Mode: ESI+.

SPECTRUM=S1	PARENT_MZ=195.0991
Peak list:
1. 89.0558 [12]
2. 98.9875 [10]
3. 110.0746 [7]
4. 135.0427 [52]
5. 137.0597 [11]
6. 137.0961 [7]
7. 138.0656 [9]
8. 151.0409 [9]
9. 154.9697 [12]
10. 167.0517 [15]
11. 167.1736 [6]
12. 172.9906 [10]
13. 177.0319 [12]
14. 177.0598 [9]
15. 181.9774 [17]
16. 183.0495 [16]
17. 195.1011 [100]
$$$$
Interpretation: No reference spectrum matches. Formula: undetermined. Retention time: 3.5 min.

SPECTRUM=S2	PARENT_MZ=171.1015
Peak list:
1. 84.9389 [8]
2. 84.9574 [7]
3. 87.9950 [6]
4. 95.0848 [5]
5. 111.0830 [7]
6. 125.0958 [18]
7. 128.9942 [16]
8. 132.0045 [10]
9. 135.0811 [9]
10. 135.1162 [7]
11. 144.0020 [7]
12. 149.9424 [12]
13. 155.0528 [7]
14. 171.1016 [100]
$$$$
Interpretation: Ion C9H15O3+, likely [M+H]+ of C9H14O3; structure open. Retention time: 3.6 min.

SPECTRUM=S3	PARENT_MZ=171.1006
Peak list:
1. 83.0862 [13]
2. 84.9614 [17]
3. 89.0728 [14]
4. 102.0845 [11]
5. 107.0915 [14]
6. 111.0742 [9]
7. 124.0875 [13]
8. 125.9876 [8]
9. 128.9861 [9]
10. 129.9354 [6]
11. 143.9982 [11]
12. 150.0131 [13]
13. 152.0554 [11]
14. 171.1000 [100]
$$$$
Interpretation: The ion is C9H15O3+. This scan alone may not settle the call. Retention time: 3.7 min.

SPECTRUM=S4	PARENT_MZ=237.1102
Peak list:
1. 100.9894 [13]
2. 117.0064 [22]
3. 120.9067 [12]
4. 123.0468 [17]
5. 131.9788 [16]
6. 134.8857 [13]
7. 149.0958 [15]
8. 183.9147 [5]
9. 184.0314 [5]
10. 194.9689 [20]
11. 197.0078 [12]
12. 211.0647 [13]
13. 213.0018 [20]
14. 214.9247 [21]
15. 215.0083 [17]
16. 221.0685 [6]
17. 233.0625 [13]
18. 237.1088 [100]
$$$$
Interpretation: Best ion formula, uncertain: C11H18NaO4+. This scan alone may not settle the call. Much of the strong signal is not assigned to this ion. Retention time: 3.7 min.

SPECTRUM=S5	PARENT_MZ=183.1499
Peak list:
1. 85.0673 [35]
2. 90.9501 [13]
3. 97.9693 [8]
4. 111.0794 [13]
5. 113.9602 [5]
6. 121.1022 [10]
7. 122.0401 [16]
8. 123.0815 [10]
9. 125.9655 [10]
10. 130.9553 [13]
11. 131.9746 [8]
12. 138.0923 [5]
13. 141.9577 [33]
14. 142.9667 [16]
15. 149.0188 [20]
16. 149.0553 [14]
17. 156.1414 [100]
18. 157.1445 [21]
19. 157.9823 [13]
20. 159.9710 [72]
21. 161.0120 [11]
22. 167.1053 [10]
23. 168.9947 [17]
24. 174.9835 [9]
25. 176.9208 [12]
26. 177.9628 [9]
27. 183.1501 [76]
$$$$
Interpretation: The ion is C10H19N2O+. This scan alone may not settle the call. Much of the strong signal is not assigned to this ion. Retention time: 3.8 min.

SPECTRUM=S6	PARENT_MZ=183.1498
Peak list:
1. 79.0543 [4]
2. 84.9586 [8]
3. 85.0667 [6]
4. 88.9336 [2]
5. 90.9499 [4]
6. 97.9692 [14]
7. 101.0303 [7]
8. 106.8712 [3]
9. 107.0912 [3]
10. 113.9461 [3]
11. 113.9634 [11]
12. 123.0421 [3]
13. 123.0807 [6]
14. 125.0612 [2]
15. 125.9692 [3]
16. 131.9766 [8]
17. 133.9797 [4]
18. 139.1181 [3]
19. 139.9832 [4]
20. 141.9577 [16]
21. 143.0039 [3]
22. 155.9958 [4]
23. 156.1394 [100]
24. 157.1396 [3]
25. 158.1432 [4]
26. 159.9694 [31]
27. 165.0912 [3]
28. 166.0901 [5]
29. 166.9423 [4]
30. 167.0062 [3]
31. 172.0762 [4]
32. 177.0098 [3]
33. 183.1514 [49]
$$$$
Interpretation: The ion is C10H19N2O+. This scan alone may not settle the call. Retention time: 3.8 min.

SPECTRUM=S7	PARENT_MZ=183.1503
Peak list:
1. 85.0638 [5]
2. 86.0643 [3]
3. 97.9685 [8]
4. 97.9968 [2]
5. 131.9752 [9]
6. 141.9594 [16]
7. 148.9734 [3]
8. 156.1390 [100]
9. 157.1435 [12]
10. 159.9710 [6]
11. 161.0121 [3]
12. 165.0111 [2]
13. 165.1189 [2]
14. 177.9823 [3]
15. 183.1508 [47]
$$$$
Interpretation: Ion C10H19N2O+, likely [M+H]+ of C10H18N2O; structure open. This scan alone may not settle the call. Confidence 0.82. Retention time: 3.8 min.
Annotated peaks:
- 183.1508 C10H19N2O+ precursor
- 156.1390 C9H18NO+
- 85.0638 C5H9O+

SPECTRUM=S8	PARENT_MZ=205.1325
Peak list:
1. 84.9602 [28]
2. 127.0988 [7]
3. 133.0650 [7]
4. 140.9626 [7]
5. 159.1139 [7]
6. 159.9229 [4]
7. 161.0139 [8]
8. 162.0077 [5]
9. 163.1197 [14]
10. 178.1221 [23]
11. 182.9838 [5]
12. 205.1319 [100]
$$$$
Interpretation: The ion is C10H18N2NaO+. This scan alone may not settle the call. Retention time: 3.8 min.

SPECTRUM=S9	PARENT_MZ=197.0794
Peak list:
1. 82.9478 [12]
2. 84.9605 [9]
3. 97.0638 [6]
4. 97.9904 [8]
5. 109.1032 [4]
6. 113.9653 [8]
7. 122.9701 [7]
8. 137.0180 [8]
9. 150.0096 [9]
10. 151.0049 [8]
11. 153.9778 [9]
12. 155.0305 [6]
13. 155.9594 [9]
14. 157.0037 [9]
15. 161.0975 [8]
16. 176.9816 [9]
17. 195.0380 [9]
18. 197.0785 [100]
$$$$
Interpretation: Best ion formula, uncertain: C8H14NaO4+. This ion alone may not settle the call. Retention time: 3.8 min.

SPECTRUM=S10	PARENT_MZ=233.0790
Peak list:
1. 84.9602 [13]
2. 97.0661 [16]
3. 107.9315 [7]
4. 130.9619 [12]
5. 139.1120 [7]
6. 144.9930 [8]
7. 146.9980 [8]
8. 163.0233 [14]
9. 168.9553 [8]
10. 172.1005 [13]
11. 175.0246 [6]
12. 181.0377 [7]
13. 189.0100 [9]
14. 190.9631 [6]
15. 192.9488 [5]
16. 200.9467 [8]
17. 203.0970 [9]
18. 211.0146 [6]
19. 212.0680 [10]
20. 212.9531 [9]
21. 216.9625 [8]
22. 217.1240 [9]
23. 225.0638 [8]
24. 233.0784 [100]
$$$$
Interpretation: Best ion formula, uncertain: C11H14NaO4+. This ion alone may not settle the call. Retention time: 3.8 min.

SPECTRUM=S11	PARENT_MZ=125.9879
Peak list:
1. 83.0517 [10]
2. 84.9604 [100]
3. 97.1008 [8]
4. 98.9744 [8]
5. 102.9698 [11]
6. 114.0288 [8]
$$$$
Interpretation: Likely inorganic or metal-containing ion. Confidence 0.80. Retention time: 4.0 min.

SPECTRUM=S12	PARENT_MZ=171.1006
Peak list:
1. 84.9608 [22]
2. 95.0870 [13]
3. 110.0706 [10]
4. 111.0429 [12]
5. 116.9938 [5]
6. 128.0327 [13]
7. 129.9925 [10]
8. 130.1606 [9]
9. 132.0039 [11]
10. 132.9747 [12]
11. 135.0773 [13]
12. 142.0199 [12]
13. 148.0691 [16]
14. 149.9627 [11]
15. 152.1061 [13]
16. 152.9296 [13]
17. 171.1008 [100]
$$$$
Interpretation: Best ion formula, uncertain: C9H15O3+. This scan alone may not settle the call. Retention time: 4.2 min.

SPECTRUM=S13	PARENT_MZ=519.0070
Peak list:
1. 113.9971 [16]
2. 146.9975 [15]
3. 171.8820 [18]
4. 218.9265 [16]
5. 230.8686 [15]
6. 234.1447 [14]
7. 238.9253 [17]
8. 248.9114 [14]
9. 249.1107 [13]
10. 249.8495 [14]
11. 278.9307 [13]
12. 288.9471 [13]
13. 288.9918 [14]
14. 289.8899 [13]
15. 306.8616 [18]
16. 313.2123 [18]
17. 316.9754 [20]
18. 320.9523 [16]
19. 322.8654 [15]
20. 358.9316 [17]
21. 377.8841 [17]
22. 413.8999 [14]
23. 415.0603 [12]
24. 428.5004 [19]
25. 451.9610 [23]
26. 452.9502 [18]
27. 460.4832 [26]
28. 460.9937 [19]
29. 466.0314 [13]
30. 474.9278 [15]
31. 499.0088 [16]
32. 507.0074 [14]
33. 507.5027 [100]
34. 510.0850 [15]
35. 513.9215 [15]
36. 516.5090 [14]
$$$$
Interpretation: Likely inorganic or metal-containing ion. Confidence 0.65. Retention time: 4.3 min.

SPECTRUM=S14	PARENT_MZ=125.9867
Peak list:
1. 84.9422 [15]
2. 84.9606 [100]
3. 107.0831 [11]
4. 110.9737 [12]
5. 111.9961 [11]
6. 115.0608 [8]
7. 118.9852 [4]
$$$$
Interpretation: Likely inorganic or metal-containing ion. Confidence 0.65. Retention time: 4.5 min.

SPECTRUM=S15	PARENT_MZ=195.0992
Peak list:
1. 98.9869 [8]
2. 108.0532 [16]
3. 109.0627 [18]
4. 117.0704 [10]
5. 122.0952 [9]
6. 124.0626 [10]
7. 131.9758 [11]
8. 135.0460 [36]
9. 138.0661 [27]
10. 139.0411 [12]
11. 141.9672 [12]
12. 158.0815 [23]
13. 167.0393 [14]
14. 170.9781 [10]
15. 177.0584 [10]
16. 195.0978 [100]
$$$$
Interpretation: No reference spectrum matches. Formula: undetermined. Retention time: 4.5 min.

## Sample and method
Species: Homo sapiens
Acquired on: maXis 4G
Preparation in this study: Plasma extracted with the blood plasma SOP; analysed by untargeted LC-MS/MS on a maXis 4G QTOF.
Material: blood plasma
Clinical group: healthy
Dataset: Nobel twin study blood plasma
MassIVE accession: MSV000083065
